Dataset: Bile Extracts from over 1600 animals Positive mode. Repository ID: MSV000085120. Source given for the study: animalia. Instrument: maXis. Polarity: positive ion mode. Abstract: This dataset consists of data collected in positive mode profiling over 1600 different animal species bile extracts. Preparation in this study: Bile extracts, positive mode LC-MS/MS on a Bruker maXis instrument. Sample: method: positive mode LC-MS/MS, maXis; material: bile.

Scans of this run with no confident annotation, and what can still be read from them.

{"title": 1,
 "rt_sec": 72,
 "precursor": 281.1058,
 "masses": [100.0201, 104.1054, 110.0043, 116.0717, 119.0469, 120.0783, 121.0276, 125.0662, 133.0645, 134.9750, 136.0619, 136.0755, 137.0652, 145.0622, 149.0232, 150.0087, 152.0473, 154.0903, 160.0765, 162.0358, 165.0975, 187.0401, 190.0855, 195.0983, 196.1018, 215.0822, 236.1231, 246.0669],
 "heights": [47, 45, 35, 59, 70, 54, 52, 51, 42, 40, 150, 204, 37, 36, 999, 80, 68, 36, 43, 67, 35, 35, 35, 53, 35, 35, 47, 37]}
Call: Formula candidates: C12H17N4O2S+, score 0.18.

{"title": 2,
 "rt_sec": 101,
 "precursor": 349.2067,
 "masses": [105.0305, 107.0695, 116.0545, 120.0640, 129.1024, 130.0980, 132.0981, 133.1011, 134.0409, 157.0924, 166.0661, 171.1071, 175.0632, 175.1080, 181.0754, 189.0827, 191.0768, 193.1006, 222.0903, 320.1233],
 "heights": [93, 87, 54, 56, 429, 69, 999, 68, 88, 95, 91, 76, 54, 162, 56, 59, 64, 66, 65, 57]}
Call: Fragments with one fitting formula: 129.1024 C6H13N2O+, 120.0640 C4H10NO3+, 107.0695 C4H11O3+.

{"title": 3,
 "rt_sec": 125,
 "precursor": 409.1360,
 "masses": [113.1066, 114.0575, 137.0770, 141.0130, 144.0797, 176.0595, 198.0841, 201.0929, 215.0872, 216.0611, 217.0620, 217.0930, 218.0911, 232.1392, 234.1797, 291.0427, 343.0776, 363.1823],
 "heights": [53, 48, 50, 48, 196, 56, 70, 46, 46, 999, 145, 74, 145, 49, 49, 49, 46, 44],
 "annotation": ["C6H13N2+", "", "", "", "C10H10N+", "", "", "", "C8H16NaO5+ loss of C12H6N2O", "C10H11NNaO3+ loss of C10H11NO3", "", "C10H14N2NaO2+ loss of C10H8O4", "C14H13NNa+ loss of C6H9NO6", "", "", "", "", ""]}
Call: Ion formula probably C20H22N2NaO6+. Another ion of the same compound would help confirm this.

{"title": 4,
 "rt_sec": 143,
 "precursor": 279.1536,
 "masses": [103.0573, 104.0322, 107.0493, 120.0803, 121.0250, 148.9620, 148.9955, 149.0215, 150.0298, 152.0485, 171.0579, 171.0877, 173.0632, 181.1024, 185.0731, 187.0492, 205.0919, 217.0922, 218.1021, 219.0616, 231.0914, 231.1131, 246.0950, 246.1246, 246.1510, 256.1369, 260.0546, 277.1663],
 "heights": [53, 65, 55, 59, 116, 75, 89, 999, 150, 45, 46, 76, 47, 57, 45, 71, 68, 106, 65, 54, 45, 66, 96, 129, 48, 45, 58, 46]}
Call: Fragments with one fitting formula: 120.0803 C8H10N+, 104.0322 C3H6NO3+.

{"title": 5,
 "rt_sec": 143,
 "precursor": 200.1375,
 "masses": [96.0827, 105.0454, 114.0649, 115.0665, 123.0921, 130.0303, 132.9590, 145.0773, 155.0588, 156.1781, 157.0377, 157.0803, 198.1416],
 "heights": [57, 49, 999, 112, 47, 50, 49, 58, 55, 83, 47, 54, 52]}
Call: Formula candidates: C9H18N3O2+, score 0.08.

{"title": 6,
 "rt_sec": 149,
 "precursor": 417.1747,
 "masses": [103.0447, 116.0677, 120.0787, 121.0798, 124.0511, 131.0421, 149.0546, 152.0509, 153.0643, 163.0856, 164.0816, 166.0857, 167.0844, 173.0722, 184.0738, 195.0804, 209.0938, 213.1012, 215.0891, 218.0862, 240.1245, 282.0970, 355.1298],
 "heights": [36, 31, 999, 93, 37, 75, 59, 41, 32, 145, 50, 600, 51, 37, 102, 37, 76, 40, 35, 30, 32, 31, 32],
 "annotation": ["", "", "C8H10N+", "", "", "", "C4H9N2O4+", "", "", "C9H11N2O+", "C8H10N3O+", "C9H12NO2+", "C13H11+", "", "C12H10NO+", "", "C15H13O+", "C13H13N2O+", "", "", "", "", ""]}
Call: Likely formula C10H12N2O3 ([2M+H]+, ion C20H25N4O6+). Another ion of the same compound would help confirm this.

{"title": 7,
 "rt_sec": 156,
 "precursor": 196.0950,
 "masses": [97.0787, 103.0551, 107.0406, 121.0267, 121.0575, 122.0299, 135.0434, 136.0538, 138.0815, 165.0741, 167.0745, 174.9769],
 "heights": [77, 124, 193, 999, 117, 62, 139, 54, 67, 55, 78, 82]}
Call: Formula candidates: C10H14NO3+, score 0.27.

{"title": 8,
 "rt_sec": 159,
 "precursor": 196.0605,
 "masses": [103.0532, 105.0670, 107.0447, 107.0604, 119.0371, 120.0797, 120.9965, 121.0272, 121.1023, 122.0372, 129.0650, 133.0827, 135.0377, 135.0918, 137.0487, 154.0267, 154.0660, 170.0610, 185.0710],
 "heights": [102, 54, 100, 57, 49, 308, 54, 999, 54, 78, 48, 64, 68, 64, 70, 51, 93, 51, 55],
 "annotation": ["C8H7+ loss of CH3NO4", "", "", "", "", "", "", "C7H5O2+ loss of C2H5NO2", "", "", "", "", "", "", "", "", "", "", ""]}
Call: Likely formula C9H9NO4 ([M+H]+, ion C9H10NO4+).
Structure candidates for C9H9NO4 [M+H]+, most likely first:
  0.16 m-Hydroxyhippuric acid, O=C(O)CNC(=O)c1cccc(O)c1
  0.06 4-Hydroxyhippuric acid, O=C(O)CNC(=O)c1ccc(O)cc1
  0.05 Salicyluric acid, O=C(O)CNC(=O)c1ccccc1O
  0.04 salamidacetic acid, NC(=O)c1ccccc1OCC(=O)O
  0.69 other

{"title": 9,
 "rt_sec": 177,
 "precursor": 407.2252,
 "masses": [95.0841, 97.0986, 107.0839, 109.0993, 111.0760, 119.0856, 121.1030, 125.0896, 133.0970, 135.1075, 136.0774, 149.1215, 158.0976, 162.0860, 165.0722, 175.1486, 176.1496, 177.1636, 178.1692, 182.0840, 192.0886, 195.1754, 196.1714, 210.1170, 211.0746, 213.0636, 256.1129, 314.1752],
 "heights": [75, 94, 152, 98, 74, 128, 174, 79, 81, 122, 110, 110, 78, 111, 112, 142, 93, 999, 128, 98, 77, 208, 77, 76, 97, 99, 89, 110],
 "annotation": ["C7H11+", "", "C8H11+", "C8H13+", "", "C9H11+", "", "", "", "", "", "", "", "", "", "C13H19+", "", "C13H21+", "", "", "", "", "", "", "C14H11O2+ loss of C5H24O7", "", "", ""]}
Call: Ion formula probably C19H35O9+. A better scan would help confirm this.

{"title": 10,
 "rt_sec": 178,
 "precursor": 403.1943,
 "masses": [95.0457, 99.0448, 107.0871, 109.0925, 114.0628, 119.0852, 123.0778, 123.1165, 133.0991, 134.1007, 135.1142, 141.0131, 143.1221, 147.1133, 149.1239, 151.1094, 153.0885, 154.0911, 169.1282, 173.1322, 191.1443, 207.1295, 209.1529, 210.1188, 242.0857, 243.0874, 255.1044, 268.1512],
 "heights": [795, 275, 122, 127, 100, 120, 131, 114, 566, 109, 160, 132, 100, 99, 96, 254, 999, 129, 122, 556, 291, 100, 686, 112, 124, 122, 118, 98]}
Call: Ion formula probably C19H31O9+. Much of the strong signal is not assigned to this ion.

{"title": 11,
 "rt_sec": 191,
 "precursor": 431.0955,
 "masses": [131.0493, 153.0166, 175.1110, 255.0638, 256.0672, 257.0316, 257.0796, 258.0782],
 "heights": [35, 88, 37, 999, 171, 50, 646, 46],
 "annotation": ["", "C7H5O4+", "", "C15H11O4+ loss of C6H8O6", "", "", "C15H13O4+ loss of C6H6O6", ""]}
Call: Likely formula C21H18O10 ([M+H]+, ion C21H19O10+). Class: Isoflavonoids.
Structure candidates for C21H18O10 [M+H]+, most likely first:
  0.45 daidzein-7-o-glucuronide, O=C(O)C1OC(Oc2ccc3c(=O)c(-c4ccc(O)cc4)coc3c2)C(O)C(O)C1O
  0.05 Daidzein 4'-O-glucuronide, O=C(O)C1OC(Oc2ccc(-c3coc4cc(O)ccc4c3=O)cc2)C(O)C(O)C1O
  0.50 other

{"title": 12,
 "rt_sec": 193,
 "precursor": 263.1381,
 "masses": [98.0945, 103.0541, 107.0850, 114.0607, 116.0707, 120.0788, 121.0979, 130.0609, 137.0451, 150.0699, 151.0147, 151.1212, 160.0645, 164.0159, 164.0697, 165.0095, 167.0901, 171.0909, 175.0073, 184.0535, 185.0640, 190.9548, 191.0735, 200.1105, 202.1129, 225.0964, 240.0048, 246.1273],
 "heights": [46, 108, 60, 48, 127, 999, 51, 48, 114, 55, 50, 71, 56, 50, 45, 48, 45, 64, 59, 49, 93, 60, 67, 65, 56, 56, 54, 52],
 "annotation": ["C6H12N+ loss of C8H7NO3", "C8H7+ loss of C6H12N2O3", "C8H11+ loss of C6H8N2O3", "", "C5H10NO2+ loss of C9H9NO", "C8H10N+ loss of C6H9NO3", "C4H13N2O2+ loss of C10H6O", "", "", "", "", "C9H15N2+ loss of C5H4O3", "", "", "C9H10NO2+ loss of C5H9NO", "", "", "C11H11N2+ loss of C3H8O3", "", "", "", "", "", "", "", "", "", ""]}
Call: Likely formula C14H18N2O3 ([M+H]+, ion C14H19N2O3+). Class: Carboxylic acids and derivatives.

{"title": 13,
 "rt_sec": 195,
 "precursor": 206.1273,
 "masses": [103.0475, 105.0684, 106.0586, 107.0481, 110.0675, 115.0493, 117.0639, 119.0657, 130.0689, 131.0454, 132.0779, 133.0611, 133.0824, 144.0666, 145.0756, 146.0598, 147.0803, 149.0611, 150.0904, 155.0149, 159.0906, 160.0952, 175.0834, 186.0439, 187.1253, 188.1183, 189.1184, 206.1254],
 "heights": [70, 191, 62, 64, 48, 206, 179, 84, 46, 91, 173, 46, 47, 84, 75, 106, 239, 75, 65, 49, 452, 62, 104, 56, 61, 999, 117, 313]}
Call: Formula candidates: C11H16N3O+, score 0.85. If right, neutral C11H15N3O, [M+H]+. Under C11H16N3O+: fragment formulas: 188.1183 C11H14N3+, 159.0906 C10H11N2+, 150.0904 C9H12NO+, 147.0803 C10H11O+, 146.0598 C9H8NO+, 145.0756 C9H9N2+, 107.0481 C7H7O+, 105.0684 C8H9+. Neutral losses: CH5N to 175.0834.

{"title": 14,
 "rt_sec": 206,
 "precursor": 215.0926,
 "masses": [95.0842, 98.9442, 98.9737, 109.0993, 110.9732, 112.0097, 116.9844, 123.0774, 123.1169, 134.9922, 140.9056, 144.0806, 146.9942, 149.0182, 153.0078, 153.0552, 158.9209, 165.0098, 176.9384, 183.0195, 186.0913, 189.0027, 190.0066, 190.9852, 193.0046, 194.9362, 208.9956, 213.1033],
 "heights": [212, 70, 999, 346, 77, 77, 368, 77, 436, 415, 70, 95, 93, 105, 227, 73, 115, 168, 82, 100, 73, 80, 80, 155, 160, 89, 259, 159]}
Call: Fragments with one fitting formula: 144.0806 C10H10N+, 123.1169 C9H15+.

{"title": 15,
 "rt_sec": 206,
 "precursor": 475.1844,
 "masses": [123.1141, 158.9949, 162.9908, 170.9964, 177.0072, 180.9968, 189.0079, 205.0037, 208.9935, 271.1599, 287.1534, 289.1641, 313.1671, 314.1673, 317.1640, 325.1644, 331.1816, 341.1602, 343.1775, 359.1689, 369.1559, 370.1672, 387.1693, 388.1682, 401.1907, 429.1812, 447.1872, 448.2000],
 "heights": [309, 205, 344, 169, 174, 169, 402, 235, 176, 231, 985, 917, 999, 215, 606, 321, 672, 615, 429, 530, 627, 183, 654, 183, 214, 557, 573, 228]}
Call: Neutral losses: CO to 447.1872.

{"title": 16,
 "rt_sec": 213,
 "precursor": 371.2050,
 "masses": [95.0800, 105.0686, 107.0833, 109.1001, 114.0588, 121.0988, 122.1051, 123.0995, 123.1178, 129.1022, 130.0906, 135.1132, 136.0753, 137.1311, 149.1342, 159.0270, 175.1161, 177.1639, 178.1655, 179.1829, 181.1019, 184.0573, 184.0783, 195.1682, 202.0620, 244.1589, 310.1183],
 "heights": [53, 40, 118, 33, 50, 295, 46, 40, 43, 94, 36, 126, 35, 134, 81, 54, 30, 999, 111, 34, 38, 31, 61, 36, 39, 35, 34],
 "annotation": ["", "", "", "", "", "", "", "", "", "", "", "", "", "C10H17+", "", "C6H7O5+", "", "C13H21+ loss of C6H10O7", "", "", "", "", "", "", "", "", ""]}
Call: Ion formula probably C19H31O7+.

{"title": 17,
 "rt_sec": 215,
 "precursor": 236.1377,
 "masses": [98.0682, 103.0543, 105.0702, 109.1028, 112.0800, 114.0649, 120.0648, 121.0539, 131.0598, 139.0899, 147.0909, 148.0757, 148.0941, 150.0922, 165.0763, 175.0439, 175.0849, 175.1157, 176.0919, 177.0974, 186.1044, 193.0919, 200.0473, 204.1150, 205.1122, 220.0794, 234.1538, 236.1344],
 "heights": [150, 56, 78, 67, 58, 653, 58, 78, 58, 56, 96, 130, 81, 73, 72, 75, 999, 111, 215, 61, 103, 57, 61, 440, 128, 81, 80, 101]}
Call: Fragments with one fitting formula: 105.0702 C8H9+, 103.0543 C8H7+.

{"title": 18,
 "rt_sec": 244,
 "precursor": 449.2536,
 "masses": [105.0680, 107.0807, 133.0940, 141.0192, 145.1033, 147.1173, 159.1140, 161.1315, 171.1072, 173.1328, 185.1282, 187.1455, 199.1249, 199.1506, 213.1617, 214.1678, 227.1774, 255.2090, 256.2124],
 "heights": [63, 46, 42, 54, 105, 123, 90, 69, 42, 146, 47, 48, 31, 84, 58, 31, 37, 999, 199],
 "annotation": ["C8H9+", "", "", "", "", "C11H15+", "", "C12H17+", "", "C13H17+", "", "C14H19+", "", "", "C16H21+", "", "", "C19H27+ loss of C6H10O7", ""]}
Call: The ion is C25H37O7+. A better scan would help confirm this.

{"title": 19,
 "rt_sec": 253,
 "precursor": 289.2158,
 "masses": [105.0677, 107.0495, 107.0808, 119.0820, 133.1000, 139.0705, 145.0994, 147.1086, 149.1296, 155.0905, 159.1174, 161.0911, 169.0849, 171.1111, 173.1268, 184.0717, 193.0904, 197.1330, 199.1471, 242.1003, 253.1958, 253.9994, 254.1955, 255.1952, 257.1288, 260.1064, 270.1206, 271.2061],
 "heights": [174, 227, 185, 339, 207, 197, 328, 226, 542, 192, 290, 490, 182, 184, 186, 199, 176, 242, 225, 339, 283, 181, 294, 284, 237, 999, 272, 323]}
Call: Ion formula probably C19H29O2+.
